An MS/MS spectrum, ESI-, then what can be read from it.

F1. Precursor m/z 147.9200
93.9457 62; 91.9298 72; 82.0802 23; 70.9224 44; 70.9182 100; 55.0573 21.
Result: Reads as inorganic or metal-containing ion. (p = 0.80). Observed at 16.7 min. CE 21.5.

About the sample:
Organism or sample type: Solanum lycopersicum
Mass spectrometer: Thermo Q Exactive Plus Orbitrap
Study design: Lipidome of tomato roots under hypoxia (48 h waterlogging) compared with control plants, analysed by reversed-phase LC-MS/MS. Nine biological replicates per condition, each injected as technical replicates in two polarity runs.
Material: roots
Treatment: control (no waterlogging)
Extract: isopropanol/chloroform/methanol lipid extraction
Method: C30 reversed phase, negative mode
Strain: Moneymaker
Data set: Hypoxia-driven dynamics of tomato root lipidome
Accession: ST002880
